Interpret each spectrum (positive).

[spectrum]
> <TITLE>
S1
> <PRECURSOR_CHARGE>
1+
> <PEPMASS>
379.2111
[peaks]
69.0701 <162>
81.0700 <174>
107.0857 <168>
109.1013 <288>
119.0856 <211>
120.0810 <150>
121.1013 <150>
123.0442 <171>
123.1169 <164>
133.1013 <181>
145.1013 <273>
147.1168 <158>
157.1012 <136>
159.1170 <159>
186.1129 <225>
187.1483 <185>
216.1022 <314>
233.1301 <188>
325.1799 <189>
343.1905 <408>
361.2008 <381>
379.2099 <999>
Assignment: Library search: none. No confident formula. Losses from the precursor: H2O to 361.2008, 2 H2O to 343.1905, 3 H2O to 325.1799. By mass alone: 159.1170 C12H15+, 157.1012 C12H13+, 147.1168 C11H15+, 145.1013 C11H13+, 133.1013 C10H13+, 123.1169 C9H15+, 123.0442 C7H7O2+, 120.0810 C8H10N+, 119.0856 C9H11+, 109.1013 C8H13+, 107.0857 C8H11+, 81.0700 C6H9+, 69.0701 C5H9+. Observed at 253 s.

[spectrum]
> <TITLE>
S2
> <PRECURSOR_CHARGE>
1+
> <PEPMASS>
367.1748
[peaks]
71.0492 <592> "C4H7O+"
81.0699 <453> "C6H9+"
85.0285 <999> "C4H5O2+"
95.0856 <406> "C7H11+"
109.1013 <448> "C8H13+"
119.0857 <476> "C9H11+"
124.0495 <410>
129.0547 <429> "C6H9O3+"
133.1012 <447> "C10H13+"
161.0961 <590> "C11H13O+"
175.1119 <546> "C12H15O+"
177.1274 <674> "C12H17O+"
191.1069 <470> "C12H15O2+"
199.1326 <486> "C11H19O3+"
225.1250 <384>
233.1537 <670> "C15H21O2+"
236.0919 <471>
271.1330 <412> "C17H19O3+ (loss of C2H8O4)"
299.1282 <401> "C18H19O4+ (loss of CH8O3)"
331.2267 <779>
349.1649 <402> "C19H25O6+ (loss of H2O)"
349.2372 <628>
Assignment: Ion C19H27O7+, likely [M+H]+ of C19H26O7; structure open. (p = 0.80). Observed at 253 s.

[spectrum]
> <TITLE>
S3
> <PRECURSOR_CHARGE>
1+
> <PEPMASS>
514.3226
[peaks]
89.0597 <99> "C4H9O2+"
125.0962 <41> "C8H13O+"
133.0860 <59> "C6H13O3+"
215.1278 <999> "C11H19O4+"
216.1312 <68>
259.1540 <129> "C13H23O5+"
303.1801 <103>
347.2058 <47>
479.2852 <123> "C23H43O10+ (loss of H2O + NH3)"
Assignment: Ion C23H48NO11+, likely [M+NH4]+ of C23H44O11; structure open. (p = 0.88). Observed at 254 s.
Chance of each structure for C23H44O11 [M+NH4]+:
  O=C(O)CCCCCCCC(=O)OCCOCCOCCOCCOCCOCCOCCO (in silico) 15%
  O=C(CCCCCCCC(=O)OCCOCCOCCOCCO)OCCOCCOCCO (in silico) 7%
  none of these 78%

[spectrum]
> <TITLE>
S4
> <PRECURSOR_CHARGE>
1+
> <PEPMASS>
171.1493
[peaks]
55.0545 <40> "C4H7+"
57.0702 <34> "C4H9+"
69.0699 <34> "C5H9+"
72.0444 <305> "C3H6NO+ (loss of C6H13N)"
83.0856 <100> "C6H11+ (loss of C3H8N2O)"
84.0445 <48> "C4H6NO+ (loss of C5H13N)"
89.0710 <596> "C3H9N2O+ (loss of C6H10)"
100.1121 <38> "C6H14N+ (loss of C3H5NO)"
107.0856 <39> "C8H11+ (loss of CH8N2O)"
109.1012 <55> "C8H13+ (loss of CH6N2O)"
111.0441 <35>
125.0598 <82>
125.9611 <37>
129.0699 <93>
130.0499 <87>
130.9665 <76>
143.0857 <41>
148.0184 <59>
148.9771 <222>
153.0547 <44>
153.0910 <37>
171.1492 <999> "C9H19N2O+ precursor"
Assignment: Ion C9H19N2O+, likely [M+H]+ of C9H18N2O; structure open. (p = 0.85). Observed at 254 s.

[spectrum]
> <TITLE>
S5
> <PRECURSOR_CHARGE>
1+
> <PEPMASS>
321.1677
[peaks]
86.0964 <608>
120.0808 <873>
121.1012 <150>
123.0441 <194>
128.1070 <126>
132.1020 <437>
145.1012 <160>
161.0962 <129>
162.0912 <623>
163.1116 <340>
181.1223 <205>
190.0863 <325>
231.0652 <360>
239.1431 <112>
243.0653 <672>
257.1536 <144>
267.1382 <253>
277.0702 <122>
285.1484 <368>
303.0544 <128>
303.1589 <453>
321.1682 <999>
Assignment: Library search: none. No confident formula. By mass alone: 163.1116 C11H15O+, 145.1012 C11H13+, 132.1020 C6H14NO2+, 128.1070 C7H14NO+, 123.0441 C7H7O2+, 120.0808 C8H10N+, 86.0964 C5H12N+. Observed at 255 s.

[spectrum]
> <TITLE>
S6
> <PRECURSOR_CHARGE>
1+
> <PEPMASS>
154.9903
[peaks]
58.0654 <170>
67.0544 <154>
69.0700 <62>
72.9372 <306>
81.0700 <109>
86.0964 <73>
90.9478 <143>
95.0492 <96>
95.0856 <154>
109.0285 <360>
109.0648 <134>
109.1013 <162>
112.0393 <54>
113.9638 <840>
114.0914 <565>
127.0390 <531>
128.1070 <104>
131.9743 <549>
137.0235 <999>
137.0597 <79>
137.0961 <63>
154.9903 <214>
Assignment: Reads as iron adduct ion (FeC4H7N2O+). (p = 0.93). Observed at 256 s.

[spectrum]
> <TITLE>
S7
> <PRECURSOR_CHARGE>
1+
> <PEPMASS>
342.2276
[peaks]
81.0700 <594> "C6H9+"
86.0965 <651>
95.0492 <380> "C6H7O+"
95.0856 <478> "C7H11+"
107.0856 <987> "C8H11+"
109.1013 <619> "C8H13+"
119.0856 <365> "C9H11+"
121.1013 <511>
123.0440 <348> "C7H7O2+"
145.1014 <549> "C11H13+"
147.1170 <906> "C11H15+"
163.0754 <393> "C10H11O2+"
165.1275 <968> "C11H17O+"
183.1135 <622>
185.1331 <433> "C14H17+"
187.1484 <532> "C14H19+"
211.1328 <582> "C12H19O3+"
230.0788 <999>
278.0504 <697>
319.0771 <456>
325.1802 <770>
342.2263 <729> "C18H32NO5+ precursor"
Assignment: Tentative composition C18H32NO5+. (p = 0.63). Observed at 257 s.

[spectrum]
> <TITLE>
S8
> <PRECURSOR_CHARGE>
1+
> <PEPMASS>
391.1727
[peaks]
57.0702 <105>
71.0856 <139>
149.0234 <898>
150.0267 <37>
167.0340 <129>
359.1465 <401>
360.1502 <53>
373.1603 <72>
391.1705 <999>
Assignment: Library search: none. Candidate ion formulas, none certain: C19H28NaO7+ (75% of fragment height). Top candidate: [M+Na]+ of C19H28O7. Assuming C19H28NaO7+: assigned ions: 359.1465 C18H24NaO6+, 167.0340 C8H7O4+, 149.0234 C8H5O3+, 71.0856 C5H11+, 57.0702 C4H9+. Losses from the precursor: CH4O to 359.1465. Observed at 258 s.

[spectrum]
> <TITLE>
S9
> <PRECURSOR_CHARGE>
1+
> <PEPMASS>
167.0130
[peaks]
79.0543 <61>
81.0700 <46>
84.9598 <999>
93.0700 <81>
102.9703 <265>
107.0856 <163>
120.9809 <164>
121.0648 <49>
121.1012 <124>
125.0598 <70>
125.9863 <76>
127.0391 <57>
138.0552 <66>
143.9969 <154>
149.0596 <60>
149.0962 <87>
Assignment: Reads as inorganic or metal-containing ion. This scan alone may not settle the call. (p = 0.78). Observed at 259 s.

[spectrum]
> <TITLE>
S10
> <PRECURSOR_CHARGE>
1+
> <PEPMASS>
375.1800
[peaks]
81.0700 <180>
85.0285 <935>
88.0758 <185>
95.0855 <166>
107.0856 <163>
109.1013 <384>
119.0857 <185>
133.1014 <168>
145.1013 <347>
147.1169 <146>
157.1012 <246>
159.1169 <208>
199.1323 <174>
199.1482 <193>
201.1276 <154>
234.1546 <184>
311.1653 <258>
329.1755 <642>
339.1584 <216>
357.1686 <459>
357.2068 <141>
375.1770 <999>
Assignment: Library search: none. No confident formula. Losses from the precursor: H2O to 357.1686, 2 H2O to 339.1584, CH2O2 to 329.1755, C6H8O6 to 199.1482. By mass alone: 159.1169 C12H15+, 157.1012 C12H13+, 147.1169 C11H15+, 145.1013 C11H13+, 133.1014 C10H13+, 119.0857 C9H11+, 109.1013 C8H13+, 107.0856 C8H11+, 95.0855 C7H11+, 88.0758 C4H10NO+, 85.0285 C4H5O2+, 81.0700 C6H9+. Observed at 259 s.

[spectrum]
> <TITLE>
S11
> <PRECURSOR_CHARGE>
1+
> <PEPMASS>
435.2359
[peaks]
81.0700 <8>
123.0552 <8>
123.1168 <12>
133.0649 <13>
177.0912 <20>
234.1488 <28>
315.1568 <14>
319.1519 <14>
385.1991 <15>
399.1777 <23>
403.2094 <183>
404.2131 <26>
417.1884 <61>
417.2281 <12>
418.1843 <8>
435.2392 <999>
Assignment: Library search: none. No confident formula. Losses from the precursor: CH4O to 403.2094. By mass alone: 123.1168 C9H15+. Observed at 259 s.

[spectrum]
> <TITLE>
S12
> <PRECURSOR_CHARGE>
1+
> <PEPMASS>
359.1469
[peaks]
81.0700 <10> "C6H9+"
85.0284 <12> "C4H5O2+"
86.0965 <17>
95.0857 <11> "C7H11+"
107.0855 <10> "C8H11+"
109.1012 <15> "C8H13+"
123.0441 <10> "C7H7O2+"
145.1013 <24> "C11H13+"
159.1169 <20> "C12H15+"
177.0885 <205> "C9H14NaO2+"
185.1324 <10> "C14H17+"
187.1483 <28> "C14H19+"
201.1639 <39> "C15H21+"
207.0991 <93> "C10H16NaO3+"
229.1586 <13> "C16H21O+"
272.0809 <18>
283.1520 <11>
317.0807 <83>
318.0839 <31>
323.1643 <10>
341.1753 <23>
359.1465 <999> "C18H24NaO6+ precursor"
Assignment: Ion C18H24NaO6+, likely [M+Na]+ of C18H24O6; structure open. This scan alone may not settle the call. (p = 0.74). Observed at 260 s.

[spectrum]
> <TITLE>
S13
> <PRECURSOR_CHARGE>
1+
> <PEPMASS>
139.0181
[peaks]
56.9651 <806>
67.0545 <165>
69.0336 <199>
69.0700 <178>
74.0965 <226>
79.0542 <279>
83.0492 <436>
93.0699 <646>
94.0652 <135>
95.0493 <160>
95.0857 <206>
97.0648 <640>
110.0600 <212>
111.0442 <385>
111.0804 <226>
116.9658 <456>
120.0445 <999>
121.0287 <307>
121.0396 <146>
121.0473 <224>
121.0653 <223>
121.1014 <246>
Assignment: Reads as calcium adduct ion (CaC4H7N2O+). This scan alone may not settle the call. (p = 0.77). Observed at 260 s.

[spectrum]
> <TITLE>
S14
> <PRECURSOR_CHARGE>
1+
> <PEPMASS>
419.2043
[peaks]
81.0712 <23>
86.0977 <18>
93.0713 <18>
95.0870 <18>
107.0871 <16>
109.1027 <17>
121.1013 <12>
133.1015 <11> "C10H13+"
136.0758 <20>
145.1016 <12> "C11H13+"
159.1173 <11> "C12H15+"
211.1445 <88>
264.1654 <19>
317.1728 <11> "C17H26NaO4+"
383.1828 <28>
383.2574 <13>
401.1935 <267> "C21H30NaO6+ (loss of H2O)"
402.1962 <41>
419.2033 <999> "C21H32NaO7+ precursor"
Assignment: Ion C21H32NaO7+, likely [M+Na]+ of C21H32O7; structure open. This scan alone may not settle the call. (p = 0.90). Observed at 260 s.

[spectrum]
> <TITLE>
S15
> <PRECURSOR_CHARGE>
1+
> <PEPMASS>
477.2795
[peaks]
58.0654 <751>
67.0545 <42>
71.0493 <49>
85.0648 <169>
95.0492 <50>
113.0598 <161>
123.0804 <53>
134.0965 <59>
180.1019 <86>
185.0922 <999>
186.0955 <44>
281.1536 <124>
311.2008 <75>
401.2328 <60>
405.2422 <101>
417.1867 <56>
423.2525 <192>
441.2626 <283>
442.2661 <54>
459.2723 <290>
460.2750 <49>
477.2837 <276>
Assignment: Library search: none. Candidate ion formulas, none certain: C22H41N2O9+ (59% of fragment height). By mass alone: 134.0965 C9H12N+, 123.0804 C8H11O+, 113.0598 C6H9O2+, 85.0648 C5H9O+, 58.0654 C3H8N+. Observed at 261 s.

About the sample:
Organism: Alternaria
Mass spectrometer: Q Exactive
Time: 3 weeks
Material: fungal culture extract
Method: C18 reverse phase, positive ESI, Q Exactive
Extract: ethyl acetate
Title: Chemical and Genetic Fungal Diversity
Repository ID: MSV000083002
